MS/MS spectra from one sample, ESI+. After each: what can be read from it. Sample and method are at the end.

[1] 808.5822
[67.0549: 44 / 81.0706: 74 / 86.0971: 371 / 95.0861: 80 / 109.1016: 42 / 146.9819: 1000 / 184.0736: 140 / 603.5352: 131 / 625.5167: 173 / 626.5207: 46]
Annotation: C44H84NNaO8P+; most likely C44H84NO8P as [M+Na]+. No structure assigned. Observed at 949 s.
Annotated peaks: 146.9819: C2H5NaO4P+; 109.1016: C8H13+; 95.0861: C7H11+; 86.0971: C5H12N+; 81.0706: C6H9+; 67.0549: C5H7+

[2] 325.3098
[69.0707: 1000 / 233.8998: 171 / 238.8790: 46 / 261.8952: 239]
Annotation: Ion formula probably C21H41O2+. Observed at 951 s.
Annotated peaks: 69.0707: C5H9+

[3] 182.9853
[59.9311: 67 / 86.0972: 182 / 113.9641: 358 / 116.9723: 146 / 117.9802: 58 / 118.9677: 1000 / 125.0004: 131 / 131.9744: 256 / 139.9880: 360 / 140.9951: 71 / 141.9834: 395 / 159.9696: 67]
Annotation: Reads as inorganic or metal-containing ion. Observed at 954 s.

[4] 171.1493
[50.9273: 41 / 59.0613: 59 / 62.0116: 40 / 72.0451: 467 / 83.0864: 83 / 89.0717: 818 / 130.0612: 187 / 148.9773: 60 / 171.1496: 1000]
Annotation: C9H19N2O+; most likely C9H18N2O as [M+H]+. No structure assigned. Observed at 955 s.
Candidates for C9H18N2O [M+H]+, with the chance of each: 3-Cyclohexyl-1,1-dimethylurea, CN(C)C(=O)NC1CCCCC1 27%; none of these 73%
Annotated peaks: 171.1496: precursor; 89.0717: C3H9N2O+ loss of C6H10; 83.0864: C6H11+ loss of C3H8N2O; 72.0451: C3H6NO+ loss of C6H13N; 59.0613: C2H7N2+

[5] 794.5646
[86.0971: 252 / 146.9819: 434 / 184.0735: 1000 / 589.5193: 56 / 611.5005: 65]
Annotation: Ion formula probably C45H81NO8P+. Observed at 958 s.
Annotated peaks: 589.5193: C38H69O4+; 184.0735: C5H15NO4P+; 86.0971: C5H12N+

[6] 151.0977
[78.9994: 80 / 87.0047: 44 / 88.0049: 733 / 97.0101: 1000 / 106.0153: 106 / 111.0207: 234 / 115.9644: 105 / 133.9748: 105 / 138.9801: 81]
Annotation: The ion is C6H15O4+. Some main peaks are unassigned, so the spectrum may be mixed. Observed at 959 s.

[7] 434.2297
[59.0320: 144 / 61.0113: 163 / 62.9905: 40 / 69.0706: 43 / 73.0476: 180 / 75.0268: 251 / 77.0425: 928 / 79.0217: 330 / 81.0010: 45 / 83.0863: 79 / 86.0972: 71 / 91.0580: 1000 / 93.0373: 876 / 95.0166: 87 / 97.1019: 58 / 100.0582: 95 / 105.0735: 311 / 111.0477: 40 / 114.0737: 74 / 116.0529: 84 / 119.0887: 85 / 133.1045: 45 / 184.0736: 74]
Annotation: Low-mass fragments fit 97.1019 C7H13+, 86.0972 C5H12N+, 83.0863 C6H11+. Formula: undetermined. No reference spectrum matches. Observed at 959 s.

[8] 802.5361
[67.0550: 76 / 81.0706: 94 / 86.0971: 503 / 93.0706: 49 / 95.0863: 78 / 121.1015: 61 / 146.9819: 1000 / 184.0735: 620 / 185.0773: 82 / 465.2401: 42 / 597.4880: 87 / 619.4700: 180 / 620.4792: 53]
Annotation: C44H78NNaO8P+; most likely C44H78NO8P as [M+Na]+. No structure assigned. Observed at 959 s.
Annotated peaks: 146.9819: C2H5NaO4P+; 121.1015: C9H13+; 95.0863: C7H11+; 93.0706: C7H9+; 86.0971: C5H12N+; 81.0706: C6H9+; 67.0550: C5H7+

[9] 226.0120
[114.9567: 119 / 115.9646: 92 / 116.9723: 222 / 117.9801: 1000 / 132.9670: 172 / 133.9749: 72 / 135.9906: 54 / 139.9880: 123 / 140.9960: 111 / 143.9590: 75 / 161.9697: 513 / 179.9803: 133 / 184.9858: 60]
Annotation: Reads as inorganic or metal-containing ion. Observed at 962 s.

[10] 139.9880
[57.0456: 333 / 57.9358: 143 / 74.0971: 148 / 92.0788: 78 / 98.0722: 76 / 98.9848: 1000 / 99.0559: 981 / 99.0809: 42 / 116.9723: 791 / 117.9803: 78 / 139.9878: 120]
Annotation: Formula: undetermined. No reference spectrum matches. Observed at 965 s.

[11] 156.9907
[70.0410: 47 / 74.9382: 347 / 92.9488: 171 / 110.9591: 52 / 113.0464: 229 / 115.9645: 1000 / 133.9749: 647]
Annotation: Reads as inorganic or metal-containing ion. Observed at 968 s.

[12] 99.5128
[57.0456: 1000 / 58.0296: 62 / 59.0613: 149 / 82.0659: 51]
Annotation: Formula: undetermined. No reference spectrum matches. Observed at 971 s.

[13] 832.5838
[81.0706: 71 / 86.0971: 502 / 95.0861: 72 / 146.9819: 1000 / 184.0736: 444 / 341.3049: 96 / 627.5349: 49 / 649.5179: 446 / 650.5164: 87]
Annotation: C46H84NNaO8P+; most likely C46H84NO8P as [M+Na]+. No structure assigned. Likely class: Glycerophospholipids. Observed at 976 s.
Annotated peaks: 341.3049: C21H41O3+; 146.9819: C2H5NaO4P+; 95.0861: C7H11+; 86.0971: C5H12N+; 81.0706: C6H9+

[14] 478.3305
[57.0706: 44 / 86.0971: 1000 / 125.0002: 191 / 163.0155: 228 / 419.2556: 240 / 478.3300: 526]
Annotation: Probably LPC 16:0, C24H50NO7P, as [M+H-H2O]+. Observed at 977 s.
Annotated peaks: 478.3300: precursor; 419.2556: C21H40O6P+ loss of C3H9N; 163.0155: C5H8O4P+; 125.0002: C2H6O4P+; 86.0971: C5H12N+; 57.0706: C4H9+

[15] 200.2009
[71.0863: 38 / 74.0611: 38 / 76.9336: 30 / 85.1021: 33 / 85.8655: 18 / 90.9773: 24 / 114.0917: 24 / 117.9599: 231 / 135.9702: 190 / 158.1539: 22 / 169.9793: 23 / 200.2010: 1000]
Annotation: C12H26NO+; most likely C12H25NO as [M+H]+. No structure assigned. Observed at 978 s.

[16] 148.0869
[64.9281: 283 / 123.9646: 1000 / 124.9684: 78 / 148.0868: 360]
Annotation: The ion is C8H10N3+. Another ion of the same compound would help confirm this. Some main peaks are unassigned, so the spectrum may be mixed. Observed at 979 s.

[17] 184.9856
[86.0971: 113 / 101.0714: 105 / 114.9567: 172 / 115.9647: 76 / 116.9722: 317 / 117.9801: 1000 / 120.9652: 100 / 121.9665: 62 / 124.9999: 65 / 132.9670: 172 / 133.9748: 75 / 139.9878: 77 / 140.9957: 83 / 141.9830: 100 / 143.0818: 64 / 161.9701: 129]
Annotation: Reads as inorganic or metal-containing ion. Observed at 980 s.

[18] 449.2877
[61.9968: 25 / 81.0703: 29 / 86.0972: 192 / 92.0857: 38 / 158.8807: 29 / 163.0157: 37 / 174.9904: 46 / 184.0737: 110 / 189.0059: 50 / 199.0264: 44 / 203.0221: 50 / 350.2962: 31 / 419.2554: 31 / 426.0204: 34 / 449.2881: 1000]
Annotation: Low-mass fragments fit 86.0972 C5H12N+, 81.0703 C6H9+. Formula: undetermined. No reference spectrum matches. Observed at 983 s.

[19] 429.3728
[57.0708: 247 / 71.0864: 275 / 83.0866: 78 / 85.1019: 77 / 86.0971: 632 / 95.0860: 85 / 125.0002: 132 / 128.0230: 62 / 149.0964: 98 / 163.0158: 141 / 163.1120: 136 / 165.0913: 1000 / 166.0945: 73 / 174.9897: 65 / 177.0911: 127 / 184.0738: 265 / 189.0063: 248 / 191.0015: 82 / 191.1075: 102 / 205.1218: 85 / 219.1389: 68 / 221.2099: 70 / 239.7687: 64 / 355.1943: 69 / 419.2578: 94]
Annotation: Low-mass fragments fit 95.0860 C7H11+, 86.0971 C5H12N+, 85.1019 C6H13+, 83.0866 C6H11+, 71.0864 C5H11+, 57.0708 C4H9+. Formula: undetermined. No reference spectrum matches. Observed at 984 s.

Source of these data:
Species: Equus caballus
Health: equine metabolic syndrome (EMS treated group)
Material: blood plasma
Method: dd-MS2 acquisition
Study: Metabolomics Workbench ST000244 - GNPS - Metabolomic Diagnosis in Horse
